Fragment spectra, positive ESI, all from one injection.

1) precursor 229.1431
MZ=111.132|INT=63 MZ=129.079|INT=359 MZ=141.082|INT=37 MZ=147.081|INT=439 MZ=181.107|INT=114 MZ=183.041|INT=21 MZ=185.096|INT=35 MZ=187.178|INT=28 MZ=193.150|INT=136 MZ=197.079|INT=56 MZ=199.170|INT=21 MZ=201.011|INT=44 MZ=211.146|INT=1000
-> Ion formula probably C12H21O4+. A better scan would help confirm this. Some main peaks are unassigned, so the spectrum may be mixed. Observed at 9.6 min.

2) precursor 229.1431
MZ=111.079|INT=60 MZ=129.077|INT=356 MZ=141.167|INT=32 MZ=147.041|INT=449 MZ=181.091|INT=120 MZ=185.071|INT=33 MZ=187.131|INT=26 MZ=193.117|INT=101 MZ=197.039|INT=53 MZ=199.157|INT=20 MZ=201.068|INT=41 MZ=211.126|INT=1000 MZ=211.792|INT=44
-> Ion formula probably C12H21O4+. A better scan would help confirm this. Some main peaks are unassigned, so the spectrum may be mixed. Observed at 9.7 min.

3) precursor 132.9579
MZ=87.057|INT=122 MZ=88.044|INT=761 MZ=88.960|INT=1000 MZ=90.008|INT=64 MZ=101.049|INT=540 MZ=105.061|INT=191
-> Reads as inorganic or metal-containing ion. A better scan would help confirm this. Observed at 9.6 min.

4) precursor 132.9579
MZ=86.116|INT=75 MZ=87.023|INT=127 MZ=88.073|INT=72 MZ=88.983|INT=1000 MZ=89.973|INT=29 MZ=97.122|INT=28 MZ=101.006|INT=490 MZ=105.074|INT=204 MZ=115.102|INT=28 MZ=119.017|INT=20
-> Reads as inorganic or metal-containing ion. A better scan would help confirm this. Observed at 9.6 min.

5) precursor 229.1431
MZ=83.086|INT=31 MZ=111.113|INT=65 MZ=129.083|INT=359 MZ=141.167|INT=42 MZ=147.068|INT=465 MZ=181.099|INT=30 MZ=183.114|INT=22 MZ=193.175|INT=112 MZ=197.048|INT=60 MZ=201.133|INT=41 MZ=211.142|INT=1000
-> Ion formula probably C12H21O4+. A better scan would help confirm this. Some main peaks are unassigned, so the spectrum may be mixed. Observed at 9.6 min.

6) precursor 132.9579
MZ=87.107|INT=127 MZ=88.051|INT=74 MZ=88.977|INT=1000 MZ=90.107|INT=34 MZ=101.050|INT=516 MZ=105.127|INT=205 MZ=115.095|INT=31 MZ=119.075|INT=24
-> Reads as inorganic or metal-containing ion. A better scan would help confirm this. Observed at 9.6 min.

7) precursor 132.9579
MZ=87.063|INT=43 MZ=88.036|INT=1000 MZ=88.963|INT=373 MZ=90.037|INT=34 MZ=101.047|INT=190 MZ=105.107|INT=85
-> Reads as inorganic or metal-containing ion. A better scan would help confirm this. Observed at 9.7 min.

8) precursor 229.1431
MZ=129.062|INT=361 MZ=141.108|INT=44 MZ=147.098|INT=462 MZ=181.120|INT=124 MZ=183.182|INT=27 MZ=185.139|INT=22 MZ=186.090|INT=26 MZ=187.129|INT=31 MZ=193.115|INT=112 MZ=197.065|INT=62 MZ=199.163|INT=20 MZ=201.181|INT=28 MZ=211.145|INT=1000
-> Ion formula probably C12H21O4+. A better scan would help confirm this. Some main peaks are unassigned, so the spectrum may be mixed. Observed at 9.6 min.

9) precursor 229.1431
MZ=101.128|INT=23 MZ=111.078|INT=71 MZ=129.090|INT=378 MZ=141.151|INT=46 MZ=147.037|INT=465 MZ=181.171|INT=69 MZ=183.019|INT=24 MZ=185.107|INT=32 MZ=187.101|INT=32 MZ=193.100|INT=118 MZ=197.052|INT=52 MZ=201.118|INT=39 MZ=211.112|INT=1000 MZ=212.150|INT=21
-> Ion formula probably C12H21O4+. A better scan would help confirm this. Some main peaks are unassigned, so the spectrum may be mixed. Observed at 9.6 min.

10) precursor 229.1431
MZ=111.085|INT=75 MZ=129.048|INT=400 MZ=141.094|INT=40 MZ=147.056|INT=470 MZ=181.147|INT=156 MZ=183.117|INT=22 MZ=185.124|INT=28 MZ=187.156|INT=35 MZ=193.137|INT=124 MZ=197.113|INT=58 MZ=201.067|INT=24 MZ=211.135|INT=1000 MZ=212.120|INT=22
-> Ion formula probably C12H21O4+. A better scan would help confirm this. Some main peaks are unassigned, so the spectrum may be mixed. Observed at 9.6 min.

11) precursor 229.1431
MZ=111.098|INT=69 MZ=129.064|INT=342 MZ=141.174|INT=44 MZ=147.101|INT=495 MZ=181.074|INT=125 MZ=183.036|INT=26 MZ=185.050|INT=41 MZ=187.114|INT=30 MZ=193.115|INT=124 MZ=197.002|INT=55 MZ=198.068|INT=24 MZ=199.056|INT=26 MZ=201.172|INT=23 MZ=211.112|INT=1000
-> Ion formula probably C12H21O4+. A better scan would help confirm this. Some main peaks are unassigned, so the spectrum may be mixed. Observed at 9.7 min.

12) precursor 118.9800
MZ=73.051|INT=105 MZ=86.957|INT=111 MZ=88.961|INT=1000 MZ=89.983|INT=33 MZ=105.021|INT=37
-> Reads as inorganic or metal-containing ion. Observed at 9.7 min.

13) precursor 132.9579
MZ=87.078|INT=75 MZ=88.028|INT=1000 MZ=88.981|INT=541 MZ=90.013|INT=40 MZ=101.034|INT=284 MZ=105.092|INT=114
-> Reads as inorganic or metal-containing ion. A better scan would help confirm this. Observed at 9.6 min.

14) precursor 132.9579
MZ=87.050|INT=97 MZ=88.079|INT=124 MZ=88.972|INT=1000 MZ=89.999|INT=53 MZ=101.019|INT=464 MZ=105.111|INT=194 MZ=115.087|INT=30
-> Reads as inorganic or metal-containing ion. A better scan would help confirm this. Observed at 9.6 min.

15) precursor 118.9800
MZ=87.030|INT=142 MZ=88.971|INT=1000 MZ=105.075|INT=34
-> Reads as inorganic or metal-containing ion. A better scan would help confirm this. Observed at 9.6 min.

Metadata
Acquired on: LTQ Orbitrap Velos (Thermo Scientific)
Sample metadata: run type: pooled QC
Project: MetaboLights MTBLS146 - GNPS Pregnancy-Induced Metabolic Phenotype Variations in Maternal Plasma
